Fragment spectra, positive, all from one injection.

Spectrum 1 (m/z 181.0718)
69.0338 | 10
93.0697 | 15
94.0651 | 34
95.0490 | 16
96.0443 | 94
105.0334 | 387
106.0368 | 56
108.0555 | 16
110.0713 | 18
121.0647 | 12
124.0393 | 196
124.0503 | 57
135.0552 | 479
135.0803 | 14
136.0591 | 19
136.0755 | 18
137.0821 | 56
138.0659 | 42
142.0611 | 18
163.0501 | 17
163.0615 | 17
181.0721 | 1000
Ion formula C7H9N4O2+; adduct and structure open. Retention time: 1.1 min.

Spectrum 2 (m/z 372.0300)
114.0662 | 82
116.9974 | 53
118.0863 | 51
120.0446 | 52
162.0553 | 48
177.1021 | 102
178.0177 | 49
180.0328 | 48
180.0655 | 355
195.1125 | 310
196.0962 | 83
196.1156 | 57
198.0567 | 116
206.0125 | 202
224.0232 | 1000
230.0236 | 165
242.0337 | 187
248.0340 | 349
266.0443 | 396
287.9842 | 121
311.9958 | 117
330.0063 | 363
Fragments with one fitting formula: 118.0863 C5H12NO2+, 114.0662 C4H8N3O+. Formula: undetermined. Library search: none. Retention time: 1.1 min.

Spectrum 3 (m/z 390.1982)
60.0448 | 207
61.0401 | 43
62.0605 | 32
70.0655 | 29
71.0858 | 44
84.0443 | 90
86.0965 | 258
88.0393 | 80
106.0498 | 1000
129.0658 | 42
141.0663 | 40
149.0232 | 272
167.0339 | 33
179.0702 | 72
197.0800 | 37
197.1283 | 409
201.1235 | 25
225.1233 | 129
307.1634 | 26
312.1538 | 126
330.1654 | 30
Fragments with one fitting formula: 106.0498 C3H8NO3+, 88.0393 C3H6NO2+, 86.0965 C5H12N+, 84.0443 C4H6NO+, 60.0448 C2H6NO+. Formula: undetermined. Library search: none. Retention time: 1.1 min.

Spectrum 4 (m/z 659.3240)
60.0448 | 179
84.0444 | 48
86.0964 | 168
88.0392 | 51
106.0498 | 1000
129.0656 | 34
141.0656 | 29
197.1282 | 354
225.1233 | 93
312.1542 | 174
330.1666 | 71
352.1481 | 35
Ion formula probably C28H47N6O12+. Estimated probability 0.89. Retention time: 1.1 min.
Possible structures for C14H23N3O6 [2M+H]+ (probability): CC(C)CC(NC(=O)C1CCC(=O)N1)C(=O)NC(CO)C(=O)O (in silico) 20% | other 80%
Peak formulas, by exact mass: m/z 330.1666 C14H24N3O6+ | m/z 312.1542 C14H22N3O5+ | m/z 225.1233 C11H17N2O3+ | m/z 197.1282 C10H17N2O2+ | m/z 106.0498 C3H8NO3+ | m/z 88.0392 C3H6NO2+ | m/z 86.0964 C5H12N+ | m/z 84.0444 C4H6NO+ | m/z 60.0448 C2H6NO+

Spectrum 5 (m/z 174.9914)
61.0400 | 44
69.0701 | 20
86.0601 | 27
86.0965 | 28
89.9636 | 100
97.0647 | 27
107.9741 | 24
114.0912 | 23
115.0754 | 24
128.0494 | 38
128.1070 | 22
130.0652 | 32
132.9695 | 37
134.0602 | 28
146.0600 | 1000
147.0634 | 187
Likely inorganic or metal-containing ion. A better scan would help confirm this. Estimated probability 0.78. Retention time: 1.1 min.

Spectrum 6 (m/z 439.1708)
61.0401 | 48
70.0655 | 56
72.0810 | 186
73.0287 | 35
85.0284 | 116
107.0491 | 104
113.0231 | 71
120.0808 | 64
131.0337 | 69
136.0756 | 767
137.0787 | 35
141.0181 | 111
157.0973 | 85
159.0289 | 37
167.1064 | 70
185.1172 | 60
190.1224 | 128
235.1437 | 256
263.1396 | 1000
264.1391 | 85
Precursor loses C6H8O6 to 263.1396. Formula candidates: C20H27N2O9+, score 0.59. If right, neutral C20H26N2O9, [M+H]+. Assuming C20H27N2O9+: fragments: 264.1391 C18H18NO+, 263.1396 C14H19N2O3+, 235.1437 C13H19N2O2+, 190.1224 C12H16NO+, 185.1172 C10H17O3+, 167.1064 C10H15O2+, 157.0973 C7H13N2O2+, 141.0181 C6H5O4+, 136.0756 C8H10NO+, 131.0337 C5H7O4+, 120.0808 C8H10N+, 113.0231 C5H5O3+, 107.0491 C7H7O+, 85.0284 C4H5O2+, 72.0810 C4H10N+, 70.0655 C4H8N+. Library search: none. Retention time: 1.1 min.

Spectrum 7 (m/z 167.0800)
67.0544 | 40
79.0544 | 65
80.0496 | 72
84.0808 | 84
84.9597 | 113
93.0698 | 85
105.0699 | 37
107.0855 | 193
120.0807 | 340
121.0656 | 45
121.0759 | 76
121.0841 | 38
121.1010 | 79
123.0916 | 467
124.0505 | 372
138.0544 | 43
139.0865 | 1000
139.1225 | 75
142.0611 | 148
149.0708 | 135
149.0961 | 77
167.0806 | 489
Fragments with one fitting formula: 139.0865 C7H11N2O+, 124.0505 C5H6N3O+, 123.0916 C7H11N2+, 121.0759 C7H9N2+, 120.0807 C8H10N+, 93.0698 C7H9+, 84.0808 C5H10N+, 80.0496 C5H6N+, 79.0544 C6H7+. Formula: undetermined. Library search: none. Retention time: 1.1 min.

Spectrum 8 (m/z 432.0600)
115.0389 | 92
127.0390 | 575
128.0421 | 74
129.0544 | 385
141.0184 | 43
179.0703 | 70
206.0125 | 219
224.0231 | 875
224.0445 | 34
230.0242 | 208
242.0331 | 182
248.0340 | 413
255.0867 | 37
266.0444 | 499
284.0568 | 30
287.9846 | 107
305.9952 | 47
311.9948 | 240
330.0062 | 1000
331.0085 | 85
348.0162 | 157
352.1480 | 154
Fragments with one fitting formula: 127.0390 C6H7O3+, 115.0389 C5H7O3+. Formula: undetermined. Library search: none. Retention time: 1.1 min.

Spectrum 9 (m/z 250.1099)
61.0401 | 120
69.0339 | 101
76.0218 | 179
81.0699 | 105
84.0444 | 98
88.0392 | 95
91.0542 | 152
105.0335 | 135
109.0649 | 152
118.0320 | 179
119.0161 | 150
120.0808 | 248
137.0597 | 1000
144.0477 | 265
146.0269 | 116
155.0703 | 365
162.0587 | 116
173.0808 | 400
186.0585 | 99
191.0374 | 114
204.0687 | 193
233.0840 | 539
Ion formula probably C10H20NO4S+. Estimated probability 0.81. Retention time: 1.1 min.
Peak formulas, by exact mass: m/z 233.0840 C10H17O4S+ | m/z 204.0687 C8H14NO3S+ | m/z 191.0374 C7H11O4S+ | m/z 186.0585 C8H12NO2S+ | m/z 173.0808 C8H13O4+ | m/z 162.0587 C6H12NO2S+ | m/z 155.0703 C8H11O3+ | m/z 146.0269 C5H8NO2S+ | m/z 144.0477 C6H10NOS+ | m/z 137.0597 C8H9O2+ | m/z 120.0808 C8H10N+ | m/z 119.0161 C4H7O2S+ | m/z 118.0320 C4H8NOS+ | m/z 109.0649 C7H9O+ | m/z 105.0335 C7H5O+ | m/z 91.0542 C7H7+ | m/z 88.0392 C3H6NO2+ | m/z 84.0444 C4H6NO+ | m/z 81.0699 C6H9+ | m/z 76.0218 C2H6NS+ | m/z 69.0339 C4H5O+

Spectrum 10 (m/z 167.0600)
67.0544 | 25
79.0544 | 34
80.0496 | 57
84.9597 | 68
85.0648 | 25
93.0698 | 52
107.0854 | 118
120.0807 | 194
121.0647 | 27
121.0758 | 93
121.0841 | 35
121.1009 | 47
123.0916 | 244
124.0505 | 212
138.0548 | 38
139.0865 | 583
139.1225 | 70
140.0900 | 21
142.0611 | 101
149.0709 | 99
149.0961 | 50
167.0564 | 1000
Formula: undetermined. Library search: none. Retention time: 1.1 min.

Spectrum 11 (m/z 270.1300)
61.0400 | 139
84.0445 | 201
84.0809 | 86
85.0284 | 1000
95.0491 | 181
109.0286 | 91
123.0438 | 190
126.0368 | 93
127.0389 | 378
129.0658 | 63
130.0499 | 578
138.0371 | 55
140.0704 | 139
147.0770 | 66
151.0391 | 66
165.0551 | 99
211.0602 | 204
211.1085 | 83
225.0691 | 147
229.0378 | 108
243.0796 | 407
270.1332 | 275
Fragments with one fitting formula: 130.0499 C5H8NO3+, 85.0284 C4H5O2+, 84.0809 C5H10N+, 84.0445 C4H6NO+. Formula: undetermined. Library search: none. Retention time: 1.1 min.

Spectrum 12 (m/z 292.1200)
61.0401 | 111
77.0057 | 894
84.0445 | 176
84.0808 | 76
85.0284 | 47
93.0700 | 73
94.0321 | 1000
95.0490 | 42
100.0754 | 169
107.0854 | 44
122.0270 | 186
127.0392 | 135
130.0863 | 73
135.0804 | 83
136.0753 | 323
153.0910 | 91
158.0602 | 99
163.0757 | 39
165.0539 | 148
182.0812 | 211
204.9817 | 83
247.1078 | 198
Fragments with one fitting formula: 135.0804 C9H11O+, 130.0863 C6H12NO2+, 127.0392 C6H7O3+, 93.0700 C7H9+, 84.0808 C5H10N+, 84.0445 C4H6NO+. Formula candidates: C12H22NO5S+, score 0.29. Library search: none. Retention time: 1.1 min.

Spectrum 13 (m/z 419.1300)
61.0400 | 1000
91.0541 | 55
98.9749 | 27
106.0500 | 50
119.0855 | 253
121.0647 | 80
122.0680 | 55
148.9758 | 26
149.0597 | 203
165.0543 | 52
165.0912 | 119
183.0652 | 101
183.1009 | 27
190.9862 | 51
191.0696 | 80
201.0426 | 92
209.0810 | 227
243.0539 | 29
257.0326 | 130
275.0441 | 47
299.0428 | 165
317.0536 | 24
Fragments with one fitting formula: 121.0647 C8H9O+, 119.0855 C9H11+, 91.0541 C7H7+. Formula candidates: C17H27N2O6S2+, score 0.22. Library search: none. Retention time: 1.2 min.

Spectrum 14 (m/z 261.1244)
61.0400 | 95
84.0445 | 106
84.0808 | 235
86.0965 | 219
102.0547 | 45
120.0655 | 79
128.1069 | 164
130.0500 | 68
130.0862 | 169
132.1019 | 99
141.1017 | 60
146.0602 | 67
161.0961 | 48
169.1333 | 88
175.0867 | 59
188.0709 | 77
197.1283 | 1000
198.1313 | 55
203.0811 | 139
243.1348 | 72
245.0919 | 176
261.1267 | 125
Likely formula C11H20N2O3S ([M+H]+, ion C11H21N2O3S+). Estimated probability 0.72. Retention time: 1.2 min.
Peak formulas, by exact mass: m/z 261.1267 precursor | m/z 197.1283 C10H17N2O2+ | m/z 175.0867 C10H11N2O+ | m/z 169.1333 C9H17N2O+ | m/z 161.0961 C11H13O+ | m/z 146.0602 C9H8NO+ | m/z 141.1017 C7H13N2O+ | m/z 132.1019 C6H14NO2+ | m/z 130.0862 C6H12NO2+ | m/z 130.0500 C5H8NO3+ | m/z 128.1069 C7H14NO+ | m/z 120.0655 C4H10NO3+ | m/z 102.0547 C4H8NO2+ | m/z 86.0965 C5H12N+ | m/z 84.0808 C5H10N+ | m/z 84.0445 C4H6NO+

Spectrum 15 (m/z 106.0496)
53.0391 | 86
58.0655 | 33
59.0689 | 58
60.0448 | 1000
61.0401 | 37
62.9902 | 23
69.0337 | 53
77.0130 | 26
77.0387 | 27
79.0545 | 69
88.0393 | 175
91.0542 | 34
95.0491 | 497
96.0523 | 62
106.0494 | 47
[M+H]+ of C3H7NO3, probably SERINE, NC(CO)C(=O)O. Estimated probability 0.81. Retention time: 1.2 min.
Possible structures for C3H7NO3 [M+H]+ (probability): SERINE, NC(CO)C(=O)O 81% | other 19%
Peak formulas, by exact mass: m/z 106.0494 precursor | m/z 88.0393 C3H6NO2+ | m/z 60.0448 C2H6NO+

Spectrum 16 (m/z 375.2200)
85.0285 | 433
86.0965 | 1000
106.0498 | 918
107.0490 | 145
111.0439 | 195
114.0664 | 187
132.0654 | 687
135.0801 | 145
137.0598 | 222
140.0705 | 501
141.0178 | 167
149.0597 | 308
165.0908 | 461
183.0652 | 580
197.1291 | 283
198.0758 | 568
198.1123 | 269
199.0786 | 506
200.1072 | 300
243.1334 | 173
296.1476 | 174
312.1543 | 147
Fragments with one fitting formula: 140.0705 C7H10NO2+, 132.0654 C5H10NO3+, 106.0498 C3H8NO3+, 86.0965 C5H12N+, 85.0285 C4H5O2+. Formula: undetermined. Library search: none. Retention time: 1.2 min.

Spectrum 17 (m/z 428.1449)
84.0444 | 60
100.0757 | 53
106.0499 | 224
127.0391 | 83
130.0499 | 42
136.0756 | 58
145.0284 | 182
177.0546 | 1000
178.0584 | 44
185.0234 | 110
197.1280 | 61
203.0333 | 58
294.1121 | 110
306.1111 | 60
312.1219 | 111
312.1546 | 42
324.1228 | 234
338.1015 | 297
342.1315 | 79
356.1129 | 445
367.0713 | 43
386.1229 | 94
Formula candidates: C21H22N3O7+, score 0.62. If right, neutral C21H21N3O7, [M+H]+. Assuming C21H22N3O7+: fragment formulas: 386.1229 C20H20NO7+, 356.1129 C19H18NO6+, 338.1015 C19H16NO5+, 324.1228 C19H18NO4+, 312.1219 C18H18NO4+, 306.1111 C19H16NO3+, 294.1121 C18H16NO3+, 203.0333 C11H7O4+, 177.0546 C10H9O3+, 145.0284 C9H5O2+, 136.0756 C8H10NO+, 130.0499 C5H8NO3+, 127.0391 C6H7O3+, 106.0499 C3H8NO3+, 100.0757 C5H10NO+, 84.0444 C4H6NO+. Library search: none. Retention time: 1.2 min.

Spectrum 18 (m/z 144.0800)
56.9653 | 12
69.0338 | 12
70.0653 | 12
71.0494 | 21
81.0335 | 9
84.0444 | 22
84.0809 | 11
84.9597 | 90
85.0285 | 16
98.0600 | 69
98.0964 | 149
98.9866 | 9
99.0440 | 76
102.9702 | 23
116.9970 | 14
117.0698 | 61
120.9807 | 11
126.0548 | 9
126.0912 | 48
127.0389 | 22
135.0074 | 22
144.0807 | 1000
Ion formula probably C10H10N+. Retention time: 1.2 min.

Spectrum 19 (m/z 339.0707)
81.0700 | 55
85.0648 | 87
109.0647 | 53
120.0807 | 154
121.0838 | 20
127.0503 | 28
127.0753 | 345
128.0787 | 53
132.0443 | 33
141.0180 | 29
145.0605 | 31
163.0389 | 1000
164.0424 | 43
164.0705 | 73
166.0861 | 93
Precursor loses C6H8O6 to 163.0389. Fragments with one fitting formula: 127.0753 C7H11O2+, 120.0807 C8H10N+, 109.0647 C7H9O+, 85.0648 C5H9O+, 81.0700 C6H9+. Formula: undetermined. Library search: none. Retention time: 1.2 min.

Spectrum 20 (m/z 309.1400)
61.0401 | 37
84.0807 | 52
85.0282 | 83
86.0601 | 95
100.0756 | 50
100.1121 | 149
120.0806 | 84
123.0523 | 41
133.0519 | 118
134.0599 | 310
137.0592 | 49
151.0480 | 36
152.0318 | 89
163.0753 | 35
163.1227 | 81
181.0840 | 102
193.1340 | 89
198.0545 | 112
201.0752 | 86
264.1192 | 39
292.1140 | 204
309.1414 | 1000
Ion formula probably C13H22N2NaO5+. Estimated probability 0.58. Retention time: 1.2 min.
Peak formulas, by exact mass: m/z 309.1414 precursor | m/z 292.1140 C13H19NNaO5+ | m/z 264.1192 C12H19NNaO4+ | m/z 201.0752 C9H13O5+ | m/z 193.1340 C11H17N2O+ | m/z 181.0840 C8H14NaO3+ | m/z 163.1227 C10H15N2+ | m/z 163.0753 C10H11O2+ | m/z 152.0318 C5H7NNaO3+ | m/z 151.0480 C5H8N2NaO2+ | m/z 137.0592 C8H9O2+ | m/z 134.0599 C8H8NO+ | m/z 133.0519 C8H7NO+• | m/z 123.0523 C4H8N2NaO+ | m/z 120.0806 C8H10N+ | m/z 100.1121 C6H14N+ | m/z 100.0756 C5H10NO+ | m/z 86.0601 C4H8NO+ | m/z 85.0282 C4H5O2+ | m/z 84.0807 C5H10N+

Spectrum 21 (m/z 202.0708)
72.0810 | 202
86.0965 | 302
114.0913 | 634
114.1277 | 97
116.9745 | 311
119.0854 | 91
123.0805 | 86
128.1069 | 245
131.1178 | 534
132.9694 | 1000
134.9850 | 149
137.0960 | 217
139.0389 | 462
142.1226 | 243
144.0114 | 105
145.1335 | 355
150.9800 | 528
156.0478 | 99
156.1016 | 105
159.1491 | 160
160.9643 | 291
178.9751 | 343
Ion formula C8H12NO5+; adduct and structure open. Another ion of the same compound would help confirm this. Some main peaks are unassigned, so the spectrum may be mixed. Retention time: 1.2 min.

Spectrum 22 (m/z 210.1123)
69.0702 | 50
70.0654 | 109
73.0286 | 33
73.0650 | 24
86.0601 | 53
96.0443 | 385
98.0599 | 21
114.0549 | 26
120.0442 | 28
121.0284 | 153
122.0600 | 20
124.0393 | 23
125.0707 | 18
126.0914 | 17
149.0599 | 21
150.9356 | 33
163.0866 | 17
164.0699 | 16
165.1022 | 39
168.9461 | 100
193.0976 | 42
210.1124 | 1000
Likely formula C11H15NO3 ([M+H]+, ion C11H16NO3+). Estimated probability 0.72. Retention time: 1.2 min.
Peak formulas, by exact mass: m/z 210.1124 precursor | m/z 164.0699 C9H10NO2+ | m/z 149.0599 C9H9O2+ | m/z 126.0914 C7H12NO+ | m/z 124.0393 C6H6NO2+ | m/z 122.0600 C7H8NO+ | m/z 121.0284 C7H5O2+ | m/z 120.0442 C7H6NO+ | m/z 114.0549 C5H8NO2+ | m/z 98.0599 C5H8NO+ | m/z 96.0443 C5H6NO+ | m/z 86.0601 C4H8NO+ | m/z 73.0650 C4H9O+ | m/z 73.0286 C3H5O2+ | m/z 70.0654 C4H8N+ | m/z 69.0702 C5H9+

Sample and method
Organism: Homo sapiens
Acquired on: Q Exactive
Preparation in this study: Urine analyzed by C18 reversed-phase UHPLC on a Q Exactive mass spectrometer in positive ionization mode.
Method: C18 RP-UHPLC positive mode, Q Exactive
Material: urine
Clinical group: healthy
Data set: SEED Grants - - Urine
Tags: GNPS, Urine, SEED Grants, Metabolomics
Repository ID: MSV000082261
